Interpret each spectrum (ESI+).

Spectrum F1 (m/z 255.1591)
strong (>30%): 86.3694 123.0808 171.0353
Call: Best ion formula, uncertain: C14H23O4+. A better scan would help confirm this. Some main peaks are unassigned, so the spectrum may be mixed. The spectrum may be mixed. Retention time: 689 s. CE 30.

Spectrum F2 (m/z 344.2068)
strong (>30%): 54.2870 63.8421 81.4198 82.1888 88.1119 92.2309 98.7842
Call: Best ion formula, uncertain: C17H30NO6+. A better scan would help confirm this. Some main peaks are unassigned, so the spectrum may be mixed. Retention time: 689 s. CE 30.

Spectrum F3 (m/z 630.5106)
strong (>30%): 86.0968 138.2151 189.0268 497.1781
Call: Best ion formula, uncertain: C39H68NO5+. A better scan would help confirm this. Some main peaks are unassigned, so the spectrum may be mixed. Retention time: 689 s. CE 30.

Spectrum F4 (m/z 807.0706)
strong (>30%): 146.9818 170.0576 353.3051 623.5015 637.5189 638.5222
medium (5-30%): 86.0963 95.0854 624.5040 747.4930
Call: Small ions: 95.0854 C7H11+, 86.0963 C5H12N+. Retention time: 689 s. CE 30.

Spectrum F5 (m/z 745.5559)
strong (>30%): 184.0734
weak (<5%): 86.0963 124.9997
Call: [M+H]+ of C41H78NO8P; a weak lead is CCCCCCC=CCCCCCCCC(=O)OCC(COP(=O)(O)OCCN(C)C)OC(=O)CCCCCCCCC=CCCCCCCC or something close to it. Class: Glycerophospholipids. What was isolated is the M+1 isotope of that ion. Retention time: 689 s. CE 30.

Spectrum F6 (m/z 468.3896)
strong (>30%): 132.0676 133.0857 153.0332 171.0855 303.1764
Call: Best ion formula, uncertain: C24H54NO7+. A better scan would help confirm this. Some main peaks are unassigned, so the spectrum may be mixed. Retention time: 689 s. CE 30.

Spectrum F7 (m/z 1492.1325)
strong (>30%): 184.0732 [C5H15NO4P+]
medium (5-30%): 746.5714
weak (<5%): 185.0771 198.0886 746.4190 747.5649 1492.1431 [precursor]
Call: Probably PC 33:1, C41H80NO8P, as [2M+H]+. Another ion of the same compound would help confirm this. Retention time: 690 s. CE 30.

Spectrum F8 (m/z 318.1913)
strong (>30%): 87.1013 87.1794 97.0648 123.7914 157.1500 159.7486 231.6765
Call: Best ion formula, uncertain: C15H28NO6+. A better scan would help confirm this. Some main peaks are unassigned, so the spectrum may be mixed. Retention time: 690 s. CE 30.

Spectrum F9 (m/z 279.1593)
strong (>30%): 149.0233 [C8H5O3+ (C8H18O lost)]
medium (5-30%): 122.7368
weak (<5%): 78.9371 143.4834 171.4425
Call: The ion is C16H23O4+. Class: Benzene and substituted derivatives. A better scan would help confirm this. Retention time: 690 s. CE 30.
Possible structures for C16H22O4 [M+H]+ (probability): Dibutyl phthalate, CCCCOC(=O)c1ccccc1C(=O)OCCCC 0.27; Diisobutyl phthalate, CC(C)COC(=O)c1ccccc1C(=O)OCC(C)C 0.12; not listed 0.61

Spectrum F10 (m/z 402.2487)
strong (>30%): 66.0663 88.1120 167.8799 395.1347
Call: Best ion formula, uncertain: C20H36NO7+. Another ion of the same compound would help confirm this. Retention time: 690 s. CE 30.

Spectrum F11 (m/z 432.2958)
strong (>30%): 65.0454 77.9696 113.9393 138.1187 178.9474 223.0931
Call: Best ion formula, uncertain: C22H42NO7+. A better scan would help confirm this. Some main peaks are unassigned, so the spectrum may be mixed. The spectrum may be mixed. Retention time: 690 s. CE 30.

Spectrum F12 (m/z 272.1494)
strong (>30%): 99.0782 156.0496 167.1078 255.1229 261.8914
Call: The ion is C13H22NO5+. A better scan would help confirm this. Retention time: 690 s. CE 30.

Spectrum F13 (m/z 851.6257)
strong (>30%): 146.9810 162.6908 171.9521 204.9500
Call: Best ion formula, uncertain: C48H88N2O8P+. Another ion of the same compound would help confirm this. Some main peaks are unassigned, so the spectrum may be mixed. Retention time: 691 s. CE 30.

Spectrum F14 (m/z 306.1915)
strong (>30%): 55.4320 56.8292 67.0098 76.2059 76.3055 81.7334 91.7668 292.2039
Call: Best ion formula, uncertain: C14H28NO6+. A better scan would help confirm this. Some main peaks are unassigned, so the spectrum may be mixed. Retention time: 691 s. CE 30.

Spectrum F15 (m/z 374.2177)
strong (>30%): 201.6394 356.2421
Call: Best ion formula, uncertain: C18H32NO7+. A better scan would help confirm this. Some main peaks are unassigned, so the spectrum may be mixed. Retention time: 691 s. CE 30.

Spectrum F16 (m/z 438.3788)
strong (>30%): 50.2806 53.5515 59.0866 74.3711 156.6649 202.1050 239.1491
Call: The ion is C23H52NO6+. A better scan would help confirm this. Some main peaks are unassigned, so the spectrum may be mixed. Retention time: 691 s. CE 30.

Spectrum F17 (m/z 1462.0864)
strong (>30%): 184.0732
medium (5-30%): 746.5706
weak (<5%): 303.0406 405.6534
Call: Tentatively the lipid PC 31:0 (C39H78NO8P, [2M+Na]+). Another ion of the same compound would help confirm this. Retention time: 691 s. CE 30.

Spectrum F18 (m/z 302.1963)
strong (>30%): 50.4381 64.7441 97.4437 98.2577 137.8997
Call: Best ion formula, uncertain: C15H28NO5+. A better scan would help confirm this. Some main peaks are unassigned, so the spectrum may be mixed. Retention time: 692 s. CE 30.

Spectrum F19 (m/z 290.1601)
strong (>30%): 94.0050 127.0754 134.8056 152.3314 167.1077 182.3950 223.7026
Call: The ion is C13H24NO6+. A better scan would help confirm this. Some main peaks are unassigned, so the spectrum may be mixed. Retention time: 692 s. CE 30.

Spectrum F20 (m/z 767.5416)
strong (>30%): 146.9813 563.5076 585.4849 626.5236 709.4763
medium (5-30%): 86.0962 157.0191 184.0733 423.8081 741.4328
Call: Best ion formula, uncertain: C43H77NO8P+. What was isolated is the M+1 isotope of that ion. Retention time: 692 s. CE 30.

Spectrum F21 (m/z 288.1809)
strong (>30%): 64.3274 88.0760 [C4H10NO+] 106.0859 [C4H12NO2+ (C10H14O3 lost)]
Call: The ion is C14H26NO5+. Retention time: 692 s. CE 30.

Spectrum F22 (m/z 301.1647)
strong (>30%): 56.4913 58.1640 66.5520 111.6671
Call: Best ion formula, uncertain: C15H25O6+. Another ion of the same compound would help confirm this. Some main peaks are unassigned, so the spectrum may be mixed. Retention time: 692 s. CE 30.

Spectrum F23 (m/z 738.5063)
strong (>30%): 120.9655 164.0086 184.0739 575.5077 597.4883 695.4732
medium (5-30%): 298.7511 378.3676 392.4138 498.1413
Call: The ion is C39H74NNaO8P+. Another ion of the same compound would help confirm this. Retention time: 692 s. CE 30.

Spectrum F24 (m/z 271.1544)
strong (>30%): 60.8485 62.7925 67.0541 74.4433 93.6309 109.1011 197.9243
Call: Best ion formula, uncertain: C14H23O5+. Another ion of the same compound would help confirm this. Some main peaks are unassigned, so the spectrum may be mixed. The spectrum may be mixed. Retention time: 692 s. CE 30.

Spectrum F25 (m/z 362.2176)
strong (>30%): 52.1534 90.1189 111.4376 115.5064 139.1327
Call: Best ion formula, uncertain: C17H32NO7+. A better scan would help confirm this. Some main peaks are unassigned, so the spectrum may be mixed. Retention time: 693 s. CE 30.

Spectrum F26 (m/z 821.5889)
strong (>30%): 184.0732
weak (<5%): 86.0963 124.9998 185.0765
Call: Best ion formula, uncertain: C47H83NO8P+. Retention time: 693 s. CE 30.

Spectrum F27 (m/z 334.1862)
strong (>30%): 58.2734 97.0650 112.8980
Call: The ion is C15H28NO7+. A better scan would help confirm this. Some main peaks are unassigned, so the spectrum may be mixed. Retention time: 693 s. CE 30.

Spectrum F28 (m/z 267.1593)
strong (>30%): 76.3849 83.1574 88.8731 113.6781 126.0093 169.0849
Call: Best ion formula, uncertain: C15H23O4+. A better scan would help confirm this. Some main peaks are unassigned, so the spectrum may be mixed. Retention time: 693 s. CE 30.

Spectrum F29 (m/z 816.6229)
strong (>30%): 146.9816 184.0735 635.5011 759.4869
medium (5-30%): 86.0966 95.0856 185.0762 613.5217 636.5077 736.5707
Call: Small ions: 95.0856 C7H11+, 86.0966 C5H12N+. Retention time: 694 s. CE 30.

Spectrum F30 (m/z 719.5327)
strong (>30%): 184.0739 [C5H15NO4P+] 400.7083 577.5154 578.5117 [C36H68NO4+ (C2H8NO4P lost)]
medium (5-30%): 92.9936
Call: Best ion formula, uncertain: C38H76N2O8P+. Retention time: 694 s. CE 30.

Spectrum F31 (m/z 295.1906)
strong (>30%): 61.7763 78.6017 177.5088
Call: Best ion formula, uncertain: C17H27O4+. A better scan would help confirm this. Some main peaks are unassigned, so the spectrum may be mixed. Retention time: 694 s. CE 30.

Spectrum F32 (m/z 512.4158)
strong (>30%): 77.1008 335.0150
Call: Best ion formula, uncertain: C26H58NO8+. A better scan would help confirm this. Some main peaks are unassigned, so the spectrum may be mixed. Retention time: 694 s. CE 30.

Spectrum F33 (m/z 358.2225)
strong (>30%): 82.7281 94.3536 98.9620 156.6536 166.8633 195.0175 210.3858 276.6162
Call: Best ion formula, uncertain: C18H32NO6+. Another ion of the same compound would help confirm this. Some main peaks are unassigned, so the spectrum may be mixed. Retention time: 694 s. CE 30.

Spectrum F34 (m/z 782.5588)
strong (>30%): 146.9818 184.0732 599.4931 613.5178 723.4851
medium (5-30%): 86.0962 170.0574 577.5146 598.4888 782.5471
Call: Best ion formula, uncertain: C42H80NNaO8P+. What was isolated is the M+2 isotope of that ion. The spectrum may be mixed. Retention time: 695 s. CE 30.

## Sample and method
Species: Caenorhabditis elegans
Instrument: Thermo Orbitrap ID-X Tribrid
Time: day 1 adult
Genotype: wild type
Method: positive mode lipidomics, C18
Material: whole worms (day 1 adults)
Medium: NGM plates with OP50, 51 mM NaCl
Sample: sample source: C.Elegans tissue
Project: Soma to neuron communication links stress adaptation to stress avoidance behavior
